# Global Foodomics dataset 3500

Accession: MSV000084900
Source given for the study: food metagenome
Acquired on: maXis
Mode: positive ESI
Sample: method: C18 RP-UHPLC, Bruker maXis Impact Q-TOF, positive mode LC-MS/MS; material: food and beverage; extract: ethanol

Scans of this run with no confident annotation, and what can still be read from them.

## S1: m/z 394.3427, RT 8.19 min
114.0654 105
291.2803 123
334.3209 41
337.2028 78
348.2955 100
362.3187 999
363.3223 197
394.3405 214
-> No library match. Candidate ion formulas, none certain: C23H44N3O2+ (score 0.23, explains 46%).

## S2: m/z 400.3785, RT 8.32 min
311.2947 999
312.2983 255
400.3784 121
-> [M]+ of C24H50NO3; a weak lead is 2-hydroxyethyl-dimethyl-(2-octadecanoyloxyethyl)azanium, CCCCCCCCCCCCCCCCCC(=O)OCC[N+](C)(C)CCO or something close to it. Confidence 0.59.
Annotated peaks: m/z 311.2947 C20H39O2+ (loss of C4H11NO) | m/z 400.3784 C24H50NO3+ (precursor)
Candidates for C24H50NO3 [M]+, with the chance of each: 2-hydroxyethyl-dimethyl-(2-octadecanoyloxyethyl)azanium, CCCCCCCCCCCCCCCCCC(=O)OCC[N+](C)(C)CCO (59%) | none of these (41%)

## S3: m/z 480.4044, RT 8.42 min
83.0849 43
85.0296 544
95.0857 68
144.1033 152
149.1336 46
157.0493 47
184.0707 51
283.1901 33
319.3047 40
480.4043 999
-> Composition C29H54NO4+; not identified further. This scan alone may not settle the call. Confidence 0.94.
Annotated peaks: m/z 83.0849 C6H11+ | m/z 85.0296 C4H5O2+ | m/z 95.0857 C7H11+ | m/z 144.1033 C7H14NO2+ | m/z 149.1336 C11H17+ | m/z 157.0493 C7H9O4+ | m/z 480.4043 C29H54NO4+ (precursor)

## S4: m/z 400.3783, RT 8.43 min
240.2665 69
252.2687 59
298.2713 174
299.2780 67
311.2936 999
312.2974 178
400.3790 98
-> Composition C24H50NO3+; not identified further. This scan alone may not settle the call.

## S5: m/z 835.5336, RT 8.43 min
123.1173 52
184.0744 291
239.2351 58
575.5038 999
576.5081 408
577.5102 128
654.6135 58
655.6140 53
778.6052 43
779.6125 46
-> Probably PI 34:2, C43H79O13P, as [M+H]+. Another ion of the same compound would help confirm this. Confidence 0.90.
Annotated peaks: m/z 123.1173 C9H15+ | m/z 184.0744 C9H12O4+• | m/z 575.5038 C37H67O4+

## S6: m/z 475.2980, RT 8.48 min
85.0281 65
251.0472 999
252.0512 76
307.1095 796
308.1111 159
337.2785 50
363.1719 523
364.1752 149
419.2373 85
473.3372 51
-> C28H44O4P+; most likely C28H43O4P as [M+H]+. No structure assigned. Class: Organic phosphoric acids and derivatives. Confidence 0.90.
Annotated peaks: m/z 251.0472 C12H12O4P+ | m/z 307.1095 C16H20O4P+ | m/z 363.1719 C20H28O4P+
Candidates for C28H43O4P [M+H]+, with the chance of each: bis(2,4-ditert-butylphenyl) hydrogen phosphate, CC(C)(C)c1ccc(OP(=O)(O)Oc2ccc(C(C)(C)C)cc2C(C)(C)C)c(C(C)(C)C)c1 (30%) | bis(2,6-ditert-butylphenyl) hydrogen phosphate, CC(C)(C)c1cccc(C(C)(C)C)c1OP(=O)(O)Oc1c(C(C)(C)C)cccc1C(C)(C)C (7%) | CC(C)(C)CC(C)(C)c1ccc(OP(=O)(O)Oc2ccc(C(C)(C)CC(C)(C)C)cc2)cc1 (4%) | bis(3,5-ditert-butylphenyl) hydrogen phosphate, CC(C)(C)c1cc(OP(=O)(O)Oc2cc(C(C)(C)C)cc(C(C)(C)C)c2)cc(C(C)(C)C)c1 (3%) | none of these (56%)

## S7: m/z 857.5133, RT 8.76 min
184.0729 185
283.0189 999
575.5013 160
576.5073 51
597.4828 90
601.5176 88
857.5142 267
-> C43H79NaO13P+; most likely C43H79O13P as [M+Na]+. No structure assigned. This scan alone may not settle the call. Confidence 0.90.
Annotated peaks: m/z 184.0729 C9H12O4+• | m/z 283.0189 C6H13NaO9P+ | m/z 575.5013 C35H68NaO4+ | m/z 601.5176 C37H70NaO4+ | m/z 857.5142 C43H79NaO13P+ (precursor)

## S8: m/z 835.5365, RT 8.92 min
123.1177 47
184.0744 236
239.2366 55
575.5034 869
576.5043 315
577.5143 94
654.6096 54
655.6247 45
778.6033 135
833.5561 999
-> Composition C43H80O13P+; not identified further. Confidence 0.94.
Annotated peaks: m/z 123.1177 C9H15+ | m/z 184.0744 C9H12O4+• | m/z 239.2366 C16H31O+ | m/z 575.5034 C37H67O4+

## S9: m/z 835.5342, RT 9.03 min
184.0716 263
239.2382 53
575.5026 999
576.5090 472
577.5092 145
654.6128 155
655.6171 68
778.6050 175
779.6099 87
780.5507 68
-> Composition C43H80O13P+; not identified further. This scan alone may not settle the call.

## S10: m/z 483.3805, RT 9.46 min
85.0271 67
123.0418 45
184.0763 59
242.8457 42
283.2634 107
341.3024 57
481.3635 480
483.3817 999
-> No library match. Candidate ion formulas, none certain: C27H51N2O5+ (score 0.10, explains 58%).

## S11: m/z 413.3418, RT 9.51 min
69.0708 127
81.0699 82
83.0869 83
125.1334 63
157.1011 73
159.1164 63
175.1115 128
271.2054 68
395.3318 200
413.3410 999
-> C28H45O2+; most likely C28H44O2 as [M+H]+. No structure assigned. Confidence 0.85.
Annotated peaks: m/z 69.0708 C5H9+ | m/z 81.0699 C6H9+ | m/z 125.1334 C9H17+ | m/z 157.1011 C12H13+ | m/z 159.1164 C12H15+ | m/z 175.1115 C12H15O+ | m/z 395.3318 C28H43O+ (loss of H2O) | m/z 413.3410 C28H45O2+ (precursor)

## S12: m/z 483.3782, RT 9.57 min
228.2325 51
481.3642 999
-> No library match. Candidate ion formulas, none certain: C27H51N2O5+ (score 0.12, explains 72%).

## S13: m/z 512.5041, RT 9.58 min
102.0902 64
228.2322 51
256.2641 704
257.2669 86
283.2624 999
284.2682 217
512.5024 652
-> Composition C32H66NO3+; not identified further. This scan alone may not settle the call.

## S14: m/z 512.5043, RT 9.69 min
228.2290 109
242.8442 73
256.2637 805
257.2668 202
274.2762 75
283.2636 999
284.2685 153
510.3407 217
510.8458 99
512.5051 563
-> Composition C32H66NO3+; not identified further. This scan alone may not settle the call. Confidence 0.97.
Annotated peaks: m/z 256.2637 C16H34NO+ | m/z 283.2636 C18H35O2+ | m/z 512.5051 C32H66NO3+ (precursor)

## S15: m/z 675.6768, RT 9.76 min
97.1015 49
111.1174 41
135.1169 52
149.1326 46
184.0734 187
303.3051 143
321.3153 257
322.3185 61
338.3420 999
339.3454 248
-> Ion formula probably C44H87N2O2+. Confidence 0.85.
Annotated peaks: m/z 97.1015 C7H13+ | m/z 111.1174 C8H15+ | m/z 135.1169 C10H15+ | m/z 149.1326 C11H17+ | m/z 303.3051 C22H39+ | m/z 321.3153 C22H41O+ | m/z 338.3420 C22H44NO+

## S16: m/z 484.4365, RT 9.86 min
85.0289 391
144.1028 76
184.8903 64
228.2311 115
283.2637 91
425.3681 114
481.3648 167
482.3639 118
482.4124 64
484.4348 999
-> Ion formula probably C29H58NO4+.

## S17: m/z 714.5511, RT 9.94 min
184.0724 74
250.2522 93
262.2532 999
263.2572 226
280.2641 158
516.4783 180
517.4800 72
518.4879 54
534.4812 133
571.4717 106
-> A weak lead: HexCer 34:2;O3, C40H75NO9, [M+H]+. Confidence 0.52.
Annotated peaks: m/z 262.2532 C18H32N+ | m/z 280.2641 C18H34NO+ | m/z 516.4783 C34H62NO2+ | m/z 534.4812 C38H62O+• | m/z 571.4717 C37H63O4+

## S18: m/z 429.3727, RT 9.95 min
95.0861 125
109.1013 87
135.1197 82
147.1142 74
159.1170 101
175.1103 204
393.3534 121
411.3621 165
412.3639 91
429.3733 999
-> Composition C29H49O2+; not identified further. This scan alone may not settle the call. Confidence 0.96.
Annotated peaks: m/z 95.0861 C7H11+ | m/z 109.1013 C8H13+ | m/z 159.1170 C12H15+ | m/z 393.3534 C29H45+ (loss of 2 H2O) | m/z 411.3621 C29H47O+ (loss of H2O) | m/z 429.3733 C29H49O2+ (precursor)

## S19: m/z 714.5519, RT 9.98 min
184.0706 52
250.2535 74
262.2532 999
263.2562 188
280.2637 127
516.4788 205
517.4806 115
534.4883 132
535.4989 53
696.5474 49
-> A weak lead: HexCer 34:2;O3, C40H75NO9, [M+H]+. Confidence 0.52.
Annotated peaks: m/z 250.2535 C17H32N+ | m/z 262.2532 C18H32N+ | m/z 280.2637 C18H34NO+ | m/z 516.4788 C34H62NO2+ | m/z 534.4883 C34H64NO3+

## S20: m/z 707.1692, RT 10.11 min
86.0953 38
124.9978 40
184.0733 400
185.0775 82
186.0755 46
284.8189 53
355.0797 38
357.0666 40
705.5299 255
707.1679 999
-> Likely siloxane background ion. This scan alone may not settle the call. Confidence 0.93.

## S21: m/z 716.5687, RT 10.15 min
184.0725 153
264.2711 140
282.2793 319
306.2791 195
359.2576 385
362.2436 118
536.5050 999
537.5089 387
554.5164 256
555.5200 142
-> C40H78NO9+; most likely C40H77NO9 as [M+H]+. No structure assigned. This scan alone may not settle the call. Confidence 0.87.
Annotated peaks: m/z 282.2793 C18H36NO+ | m/z 306.2791 C20H36NO+ | m/z 536.5050 C34H66NO3+ | m/z 554.5164 C34H68NO4+

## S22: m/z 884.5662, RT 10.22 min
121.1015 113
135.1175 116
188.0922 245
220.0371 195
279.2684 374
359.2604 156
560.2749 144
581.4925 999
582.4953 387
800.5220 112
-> C47H83NO12P+; most likely C47H82NO12P as [M+H]+. No structure assigned. Confidence 0.77.
Annotated peaks: m/z 121.1015 C9H13+ | m/z 135.1175 C10H15+ | m/z 188.0922 C8H14NO4+ | m/z 220.0371 C7H11NO5P+ | m/z 279.2684 C19H35O+ | m/z 560.2749 C27H45O10P+•
Candidates for C47H82NO12P [M+H]+, with the chance of each: CCC=CCC=CCC=CCC=CCC=CCCCC(=O)OC(COC=CCCCCCCCCCCCCCC)COP(=O)(O)OCCNCC1(O)OCC(O)C(O)C1O (in silico) (17%) | none of these (83%)

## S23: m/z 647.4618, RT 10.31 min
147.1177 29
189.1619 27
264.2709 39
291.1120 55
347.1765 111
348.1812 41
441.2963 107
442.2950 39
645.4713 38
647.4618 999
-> Composition C42H64O3P+; not identified further. This scan alone may not settle the call.

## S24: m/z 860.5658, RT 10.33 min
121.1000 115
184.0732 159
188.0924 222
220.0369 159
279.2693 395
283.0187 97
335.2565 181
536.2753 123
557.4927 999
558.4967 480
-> Ion formula probably C45H83NO12P+. Confidence 0.66.
Annotated peaks: m/z 184.0732 C5H15NO4P+ | m/z 188.0924 C8H14NO4+ | m/z 220.0369 C7H11NO5P+ | m/z 279.2693 C19H35O+ | m/z 536.2753 C25H45O10P+• | m/z 557.4927 C37H65O3+
Candidates for C45H82NO12P [M+H]+, with the chance of each: CCC=CCC=CCC=CCCCCCCCC(=O)OC(COC=CCCCCCCCCCCCCCC)COP(=O)(O)OCCNCC1(O)OCC(O)C(O)C1O (in silico) (20%) | none of these (80%)

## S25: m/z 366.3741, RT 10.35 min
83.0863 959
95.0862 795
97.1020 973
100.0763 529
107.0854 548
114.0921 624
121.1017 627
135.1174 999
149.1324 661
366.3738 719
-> A weak lead: FA 24:1 amide, C24H47NO, [M+H]+. Confidence 0.54.
Annotated peaks: m/z 83.0863 C6H11+ | m/z 95.0862 C7H11+ | m/z 97.1020 C7H13+ | m/z 100.0763 C5H10NO+ | m/z 107.0854 C8H11+ | m/z 114.0921 C6H12NO+ | m/z 121.1017 C9H13+ | m/z 135.1174 C10H15+ | m/z 149.1324 C11H17+ | m/z 366.3738 C24H48NO+ (precursor)

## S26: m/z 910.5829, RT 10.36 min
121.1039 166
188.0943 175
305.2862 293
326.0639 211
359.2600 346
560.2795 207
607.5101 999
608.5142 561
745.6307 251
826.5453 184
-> [M+H]+ of C49H84NO12P; a weak lead is CCC=CCC=CCC=CCC=CCC=CCC=CCCC(=O)OC(COC=CCCCCCCCCCCCCCC)COP(=O)(O)OCCNCC1(O)OCC(O)C(O)C1O or something close to it. This scan alone may not settle the call. Confidence 0.65.
Annotated peaks: m/z 326.0639 C10H17NO9P+ | m/z 359.2600 C23H35O3+ | m/z 607.5101 C41H67O3+
Candidates for C49H84NO12P [M+H]+, with the chance of each: CCC=CCC=CCC=CCC=CCC=CCC=CCCC(=O)OC(COC=CCCCCCCCCCCCCCC)COP(=O)(O)OCCNCC1(O)OCC(O)C(O)C1O (65%) | none of these (35%)

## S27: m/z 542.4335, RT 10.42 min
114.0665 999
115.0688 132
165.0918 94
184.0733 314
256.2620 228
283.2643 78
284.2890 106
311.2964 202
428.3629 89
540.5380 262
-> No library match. No confident formula. Fragments with one fitting formula: 165.0918 C10H13O2+, 114.0665 C4H8N3O+.

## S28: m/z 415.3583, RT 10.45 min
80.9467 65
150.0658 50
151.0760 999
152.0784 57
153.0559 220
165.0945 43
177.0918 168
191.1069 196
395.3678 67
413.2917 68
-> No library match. Candidate ion formulas, none certain: C28H47O2+ (score 0.66, explains 47%). If C28H47O2+: fragment formulas: 191.1069 C12H15O2+, 177.0918 C11H13O2+, 151.0760 C9H11O2+.

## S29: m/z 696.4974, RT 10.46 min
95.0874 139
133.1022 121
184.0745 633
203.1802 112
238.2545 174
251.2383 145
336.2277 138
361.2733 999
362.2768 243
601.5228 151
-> Composition C39H71NO7P+; not identified further.

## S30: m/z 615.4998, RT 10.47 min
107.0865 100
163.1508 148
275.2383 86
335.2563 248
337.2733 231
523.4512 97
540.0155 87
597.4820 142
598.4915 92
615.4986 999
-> Ion formula probably C39H67O5+.
